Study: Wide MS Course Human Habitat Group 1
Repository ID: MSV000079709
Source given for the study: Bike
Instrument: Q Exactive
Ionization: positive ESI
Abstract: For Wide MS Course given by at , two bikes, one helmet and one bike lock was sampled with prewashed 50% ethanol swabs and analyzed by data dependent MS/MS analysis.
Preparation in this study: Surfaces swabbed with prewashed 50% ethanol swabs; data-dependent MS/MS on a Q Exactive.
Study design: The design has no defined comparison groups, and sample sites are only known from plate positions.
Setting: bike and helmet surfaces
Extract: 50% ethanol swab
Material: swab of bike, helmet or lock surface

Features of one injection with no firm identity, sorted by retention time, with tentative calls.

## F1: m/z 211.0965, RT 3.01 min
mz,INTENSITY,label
95.0495,2,
105.0338,61,C7H5O+ benzoyl
106.0371,6,
149.0596,100,C9H9O2+ (*CCOC(=O)c1ccccc1)
150.0629,12,
What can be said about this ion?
[M+H]+ of C11H14O4, probably 2-(2-Hydroxyethoxy)ethyl benzoate, O=C(OCCOCCO)c1ccccc1. Likely class: Benzene and substituted derivatives. Estimated probability 0.76.
Ranked candidates for C11H14O4 [M+H]+: 2-(2-Hydroxyethoxy)ethyl benzoate, O=C(OCCOCCO)c1ccccc1 (0.76) | not listed (0.24)

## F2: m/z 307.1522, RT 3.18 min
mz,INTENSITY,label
81.0704,5,C6H9+
93.0703,6,C7H9+
95.0495,5,C6H7O+
95.0860,6,C7H11+
99.0444,12,C5H7O2+
107.0495,7,C7H7O+
107.0858,8,C8H11+
109.0650,10,C7H9O+
109.1014,5,C8H13+
119.0857,5,C9H11+
121.0650,5,C8H9O+
121.1013,6,C9H13+
123.0806,7,
125.0962,7,C8H13O+
135.0804,6,
145.1010,5,C11H13+
149.0959,6,C10H13O+
163.1117,6,C11H15O+
181.0495,6,C9H9O4+
187.1116,5,C13H15O+
291.1996,5,
307.1513,100,C15H24NaO5+ (precursor)
What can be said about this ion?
Likely formula C15H24O5 ([M+Na]+, ion C15H24NaO5+). Estimated probability 0.85.

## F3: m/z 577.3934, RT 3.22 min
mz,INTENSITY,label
89.0602,5,
93.0705,3,C7H9+
95.0496,4,C6H7O+
96.0814,3,C6H10N+
99.0445,4,C5H7O2+
107.0858,4,C8H11+
109.0664,3,
111.0807,3,C7H11O+
114.0915,30,C6H12NO+
115.0950,3,
119.0857,3,C9H11+
123.0805,3,
125.0962,4,C8H13O+
133.0861,3,
153.0548,4,C8H9O3+
167.0725,4,C12H9N+•
181.0499,3,C9H9O4+
209.1655,5,C12H21N2O+
227.1753,4,C12H23N2O2+
228.1591,8,C12H22NO3+
341.2424,3,
577.3939,100,C29H54N4NaO6+ (precursor)
Which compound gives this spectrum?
Likely formula C29H54N4O6 ([M+Na]+, ion C29H54N4NaO6+). This ion alone may not settle the call. Estimated probability 0.86.

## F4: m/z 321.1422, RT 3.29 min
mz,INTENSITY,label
81.0704,4,C6H9+
95.0496,4,C6H7O+
95.0859,4,C7H11+
99.0445,7,C5H7O2+
107.0858,5,C8H11+
109.0650,5,C7H9O+
123.0804,5,
135.0806,4,
141.0891,5,C6H14NaO2+
146.9816,85,C2H5NaO4P+
149.0959,4,C10H13O+
153.0911,3,C9H13O2+
163.1117,4,C11H15O+
198.9675,9,
203.0441,19,C6H13NaO4P+
216.9784,4,
221.0547,27,C6H15NaO5P+
229.1585,3,
255.0303,5,
281.0457,5,
299.0551,4,
321.1424,100,C12H27NaO6P+ (precursor)
Annotation?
[M+Na]+ of C12H27O6P, probably Bis(2-butoxyethyl) hydrogen phosphate, CCCCOCCOP(=O)(O)OCCOCCCC. Estimated probability 0.71.
Ranked candidates for C12H27O6P [M+Na]+: Bis(2-butoxyethyl) hydrogen phosphate, CCCCOCCOP(=O)(O)OCCOCCCC (0.71) | not listed (0.29)

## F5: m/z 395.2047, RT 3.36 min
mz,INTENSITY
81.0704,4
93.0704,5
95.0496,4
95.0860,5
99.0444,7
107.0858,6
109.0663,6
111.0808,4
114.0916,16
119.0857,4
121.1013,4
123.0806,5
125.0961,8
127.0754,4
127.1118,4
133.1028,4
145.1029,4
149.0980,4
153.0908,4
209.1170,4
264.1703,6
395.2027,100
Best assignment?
By mass alone: 127.1118 C8H15O+, 127.0754 C7H11O2+, 125.0961 C8H13O+, 121.1013 C9H13+, 119.0857 C9H11+, 114.0916 C6H12NO+, 111.0808 C7H11O+, 107.0858 C8H11+, 99.0444 C5H7O2+, 95.0860 C7H11+, 95.0496 C6H7O+, 93.0704 C7H9+, 81.0704 C6H9+.

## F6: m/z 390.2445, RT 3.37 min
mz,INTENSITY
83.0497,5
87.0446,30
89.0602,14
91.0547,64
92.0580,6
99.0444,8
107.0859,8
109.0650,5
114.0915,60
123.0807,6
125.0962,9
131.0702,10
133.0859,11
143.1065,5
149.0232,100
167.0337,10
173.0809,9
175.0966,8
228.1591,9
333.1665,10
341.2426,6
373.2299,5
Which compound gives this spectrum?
By mass alone: 133.0859 C6H13O3+, 131.0702 C6H11O3+, 125.0962 C8H13O+, 114.0915 C6H12NO+, 109.0650 C7H9O+, 107.0859 C8H11+, 99.0444 C5H7O2+, 91.0547 C7H7+, 89.0602 C4H9O2+, 87.0446 C4H7O2+.

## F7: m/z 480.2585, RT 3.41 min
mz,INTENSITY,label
85.0290,7,C4H5O2+
87.0445,5,C4H7O2+
89.0602,13,C4H9O2+
93.0703,5,C7H9+
95.0494,5,C6H7O+
99.0443,6,C5H7O2+
107.0494,100,C7H7O+
107.0857,5,C8H11+
108.0527,9,
114.0916,18,
119.0856,4,C9H11+
123.0803,4,
125.0961,9,C8H13O+
133.0648,7,C9H9O+
133.0859,8,C6H13O3+
137.0596,24,C8H9O2+
147.0802,9,C10H11O+
149.0960,4,C10H13O+
165.0906,4,C10H13O2+
189.1271,28,C13H17O+
283.1690,48,C19H23O2+
284.1718,10,
Annotation?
[M+NH4]+ of C25H34O8; probably OCC1OC(OC(CCCCc2ccc(O)cc2)CCc2ccc(O)cc2)C(O)C(O)C1O or a near isomer. Likely class: Diarylheptanoids. Estimated probability 0.76.
Ranked candidates for C25H34O8 [M+NH4]+: OCC1OC(OC(CCCCc2ccc(O)cc2)CCc2ccc(O)cc2)C(O)C(O)C1O (0.76) | OCC1OC(Oc2ccc(CCCCC(O)CCc3ccc(O)cc3)cc2)C(O)C(O)C1O (0.07) | not listed (0.17)

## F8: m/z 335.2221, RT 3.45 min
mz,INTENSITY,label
81.0704,15,C6H9+
85.0653,18,C5H9O+
93.0702,19,C7H9+
95.0496,16,C6H7O+
95.0859,28,C7H11+
99.0444,22,C5H7O2+
107.0858,28,C8H11+
109.0650,21,C7H9O+
111.0807,18,C7H11O+
114.0915,100,
119.0857,19,C9H11+
121.1028,16,
123.0805,24,
125.0960,38,C8H13O+
133.1011,18,C10H13+
135.0822,16,
145.1030,14,
147.1168,15,C11H15+
149.0979,16,
151.1116,17,C10H15O+
159.1167,15,C12H15+
161.0960,14,C11H13O+
What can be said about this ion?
Likely formula C20H30O4 ([M+H]+, ion C20H31O4+). Estimated probability 0.84.

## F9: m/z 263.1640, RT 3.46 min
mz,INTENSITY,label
93.0703,26,C7H9+
95.0496,22,C6H7O+
95.0859,22,C7H11+
99.0444,48,C5H7O2+
105.0702,21,C8H9+
107.0858,27,C8H11+
109.0650,23,C7H9O+
119.0871,24,
121.1014,23,C9H13+
135.0805,26,
145.0647,47,C10H9O+
161.0958,27,C11H13O+
173.0595,100,
187.1114,21,C13H15O+
190.0623,23,
199.1478,25,C15H19+
205.0858,91,C12H13O3+
207.1015,35,C12H15O3+
217.0858,53,
217.1583,33,C15H21O+
245.1540,22,C16H21O2+
263.1678,35,
Which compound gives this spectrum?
Likely formula C16H22O3 ([M+H]+, ion C16H23O3+). Estimated probability 0.83.

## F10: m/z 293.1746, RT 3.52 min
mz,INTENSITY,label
81.0704,9,C6H9+
93.0703,10,C7H9+
95.0859,16,C7H11+
107.0858,13,C8H11+
109.1014,12,C8H13+
119.0857,9,C9H11+
121.1013,10,C9H13+
123.0805,15,
125.0598,10,C7H9O2+
127.1117,11,C8H15O+
133.1012,10,C10H13+
145.1011,9,C11H13+
149.0959,9,C10H13O+
159.1167,9,C12H15+
171.1165,10,C13H15+
201.1636,12,C15H21+
209.1170,34,C12H17O3+
229.1584,32,C16H21O+
247.1689,100,C16H23O2+
248.1723,21,
275.1683,9,
293.1774,33,C17H25O4+ (precursor)
What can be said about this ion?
Ion formula C17H25O4+; adduct and structure open. This scan alone may not settle the call. Estimated probability 0.94.

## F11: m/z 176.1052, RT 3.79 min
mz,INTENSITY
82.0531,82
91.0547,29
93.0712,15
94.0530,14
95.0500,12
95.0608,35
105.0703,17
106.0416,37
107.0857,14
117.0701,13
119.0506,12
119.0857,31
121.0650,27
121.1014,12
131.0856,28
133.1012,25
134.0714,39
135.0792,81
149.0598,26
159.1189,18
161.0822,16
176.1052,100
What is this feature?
By mass alone: 134.0714 C7H8N3+, 133.1012 C10H13+, 131.0856 C10H11+, 121.1014 C9H13+, 121.0650 C8H9O+, 119.0857 C9H11+, 117.0701 C9H9+, 107.0857 C8H11+, 95.0500 C6H7O+.

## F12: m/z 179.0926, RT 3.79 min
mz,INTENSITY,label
91.0547,6,
93.0703,7,
95.0496,11,C6H7O+
95.0607,10,C5H7N2+
105.0338,100,
105.0700,5,
106.0369,8,
119.0493,12,
119.0857,5,
121.0650,6,
121.1013,8,
123.0442,8,
131.0015,4,
133.0172,7,
133.1011,6,
135.0805,7,
137.0821,51,C6H9N4+
147.0439,20,C7H5N3O+•
151.0277,5,
161.0596,7,
173.0484,9,
179.0936,8,C8H11N4O+ (precursor)
Identity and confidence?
Tentative composition C8H11N4O+. This spectrum alone may not be enough to confirm it. Estimated probability 0.68.

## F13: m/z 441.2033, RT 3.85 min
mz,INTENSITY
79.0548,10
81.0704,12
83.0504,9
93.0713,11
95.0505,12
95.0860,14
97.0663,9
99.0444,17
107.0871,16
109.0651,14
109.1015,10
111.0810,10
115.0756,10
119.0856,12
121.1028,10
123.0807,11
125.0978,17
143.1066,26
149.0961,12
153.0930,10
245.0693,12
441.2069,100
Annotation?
By mass alone: 119.0856 C9H11+, 115.0756 C6H11O2+, 111.0810 C7H11O+, 109.1015 C8H13+, 109.0651 C7H9O+, 99.0444 C5H7O2+, 95.0860 C7H11+, 81.0704 C6H9+, 79.0548 C6H7+.

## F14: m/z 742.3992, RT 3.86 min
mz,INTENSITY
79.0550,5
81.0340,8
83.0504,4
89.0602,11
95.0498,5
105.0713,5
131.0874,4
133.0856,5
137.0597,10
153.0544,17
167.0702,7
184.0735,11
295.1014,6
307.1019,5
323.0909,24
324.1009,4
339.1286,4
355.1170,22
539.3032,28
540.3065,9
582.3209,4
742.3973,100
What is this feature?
By mass alone: 95.0498 C6H7O+, 89.0602 C4H9O2+, 81.0340 C5H5O+, 79.0550 C6H7+.

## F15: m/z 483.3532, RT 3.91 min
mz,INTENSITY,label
81.0704,5,C6H9+
89.0601,4,C4H9O2+
95.0495,4,C6H7O+
95.0858,5,C7H11+
97.0652,6,C6H9O+
99.0443,10,C5H7O2+
99.0807,8,C6H11O+
107.0869,7,
109.0650,4,C7H9O+
115.0755,13,C6H11O2+
117.0912,100,C6H13O2+
118.0946,7,
123.0434,10,C7H7O2+
123.0805,6,
125.0960,5,C8H13O+
127.0754,5,C7H11O2+
135.0803,5,
165.0906,4,C10H13O2+
175.1328,35,C9H19O3+
233.1745,7,C12H25O4+
251.1254,5,
447.3466,8,
Annotation?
[M+H]+ of C24H50O9; best candidate, uncertain: PPG (8), CC(O)COC(C)COC(C)COC(C)COC(C)COC(C)COC(C)COC(C)CO. Likely class: Organooxygen compounds. This scan alone may not settle the call. Estimated probability 0.55.
Ranked candidates for C24H50O9 [M+H]+: PPG (8), CC(O)COC(C)COC(C)COC(C)COC(C)COC(C)COC(C)COC(C)CO (0.55) | OCCCOCCCOCCCOCCCOCCCOCCCOCCCOCCCO (0.03) | not listed (0.42)

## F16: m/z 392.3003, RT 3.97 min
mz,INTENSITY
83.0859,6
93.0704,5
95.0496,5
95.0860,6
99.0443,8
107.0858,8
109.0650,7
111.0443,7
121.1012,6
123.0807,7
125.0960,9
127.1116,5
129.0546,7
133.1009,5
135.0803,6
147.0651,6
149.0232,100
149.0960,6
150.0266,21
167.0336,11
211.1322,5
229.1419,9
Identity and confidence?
By mass alone: 129.0546 C6H9O3+, 121.1012 C9H13+, 111.0443 C6H7O2+, 109.0650 C7H9O+, 107.0858 C8H11+, 99.0443 C5H7O2+, 95.0860 C7H11+, 93.0704 C7H9+, 83.0859 C6H11+.

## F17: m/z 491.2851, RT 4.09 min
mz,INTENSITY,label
81.0704,6,C6H9+
83.0497,9,C5H7O+
95.0496,5,C6H7O+
95.0859,5,C7H11+
99.0444,6,C5H7O2+
101.0601,38,C5H9O2+
107.0858,9,C8H11+
111.0443,56,C6H7O2+
121.1012,7,C9H13+
125.0962,11,C8H13O+
129.0547,76,C6H9O3+
133.1012,5,C10H13+
147.0651,58,C6H11O4+
149.0966,5,C10H13O+
175.1117,5,C12H15O+
183.1017,21,C10H15O3+
201.1120,100,C10H17O4+
202.1153,13,
227.1270,9,C12H19O4+
245.1378,10,C12H21O5+
329.1584,6,C16H25O7+
335.1822,14,
Best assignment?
[M+H]+ of C24H42O10; best candidate, uncertain: O=C(CCCCC(=O)OCCCCOC(=O)CCCCC(=O)OCCCCO)OCCCCO. Likely class: Carboxylic acids and derivatives. Estimated probability 0.69.
Ranked candidates for C24H42O10 [M+H]+: O=C(CCCCC(=O)OCCCCOC(=O)CCCCC(=O)OCCCCO)OCCCCO (0.69) | not listed (0.31)

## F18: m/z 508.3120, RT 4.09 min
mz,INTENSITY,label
83.0497,7,C5H7O+
95.0504,4,
95.0859,4,C7H11+
99.0445,7,C5H7O2+
101.0601,26,C5H9O2+
107.0860,6,C8H11+
109.0650,5,C7H9O+
109.1026,4,
111.0443,46,C6H7O2+
125.0961,6,C8H13O+
129.0547,64,C6H9O3+
130.0580,5,
133.1026,4,
147.0651,48,C6H11O4+
163.1137,4,
183.1015,17,C10H15O3+
201.1120,100,C10H17O4+ (*C(=O)CCCCC(=O)OCCCCO)
202.1154,12,
329.1587,16,
401.2161,11,
402.2191,4,
447.3493,4,
What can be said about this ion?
[M+NH4]+ of C24H42O10, probably O=C(CCCCC(=O)OCCCCOC(=O)CCCCC(=O)OCCCCO)OCCCCO. Estimated probability 0.76.
Ranked candidates for C24H42O10 [M+NH4]+: O=C(CCCCC(=O)OCCCCOC(=O)CCCCC(=O)OCCCCO)OCCCCO (0.76) | not listed (0.24)

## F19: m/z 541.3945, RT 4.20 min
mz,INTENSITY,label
93.0713,12,
95.0869,11,
97.0662,24,
97.1016,16,C7H13+
99.0445,12,C5H7O2+
99.0819,9,
107.0859,20,C8H11+
109.0662,11,
109.1016,12,C8H13+
111.0808,10,C7H11O+
115.0769,19,
117.0912,100,C6H13O2+
125.0962,35,C8H13O+
127.1120,11,C8H15O+
139.0770,13,
143.1084,15,
155.1431,18,C10H19O+
175.1326,33,C9H19O3+
189.1147,13,
227.1308,9,
387.2379,24,
447.3474,10,
What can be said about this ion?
Likely formula C27H56O10 ([M+H]+, ion C27H57O10+). This scan alone may not settle the call. Estimated probability 0.85.

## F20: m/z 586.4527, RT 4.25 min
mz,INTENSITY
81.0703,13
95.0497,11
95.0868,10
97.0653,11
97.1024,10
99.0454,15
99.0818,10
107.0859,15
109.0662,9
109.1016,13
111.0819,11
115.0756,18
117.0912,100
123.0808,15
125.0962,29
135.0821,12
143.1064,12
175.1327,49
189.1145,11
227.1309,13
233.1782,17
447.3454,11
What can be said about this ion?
By mass alone: 125.0962 C8H13O+, 117.0912 C6H13O2+, 115.0756 C6H11O2+, 109.1016 C8H13+, 107.0859 C8H11+, 97.0653 C6H9O+, 95.0497 C6H7O+, 81.0703 C6H9+.

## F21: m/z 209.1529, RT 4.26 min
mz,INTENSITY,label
81.0704,12,C6H9+
93.0703,22,C7H9+
95.0496,20,C6H7O+
95.0859,18,C7H11+
99.0444,34,C5H7O2+
99.0808,14,C6H11O+
105.0338,50,C7H5O+
107.0858,18,C8H11+
109.0651,12,C7H9O+
109.1014,15,C8H13+
111.0443,13,C6H7O2+
119.0856,12,C9H11+
121.0649,18,C8H9O+
123.0805,23,
133.1011,25,C10H13+
135.0806,14,
135.1166,12,C10H15+
149.0596,100,
151.1117,25,C10H15O+
153.0909,20,C9H13O2+
177.0543,18,
209.1564,17,
Annotation?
Likely formula C13H20O2 ([M+H]+, ion C13H21O2+). Estimated probability 0.82.
Ranked candidates for C13H20O2 [M+H]+: CC(=O)C=CC12OC1(C)CCCC2(C)C (0.06) | CC1=CC(=O)CC(C)(C)C1C=CC(C)O (0.06) | not listed (0.88)

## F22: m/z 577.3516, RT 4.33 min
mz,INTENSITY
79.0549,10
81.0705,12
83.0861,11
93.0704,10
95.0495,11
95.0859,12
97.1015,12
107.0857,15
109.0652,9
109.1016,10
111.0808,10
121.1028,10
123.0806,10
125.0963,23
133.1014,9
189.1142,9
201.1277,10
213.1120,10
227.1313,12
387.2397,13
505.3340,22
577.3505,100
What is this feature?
By mass alone: 133.1014 C10H13+, 125.0963 C8H13O+, 111.0808 C7H11O+, 109.1016 C8H13+, 109.0652 C7H9O+, 107.0857 C8H11+, 97.1015 C7H13+, 95.0859 C7H11+, 95.0495 C6H7O+, 93.0704 C7H9+, 83.0861 C6H11+, 81.0705 C6H9+, 79.0549 C6H7+.
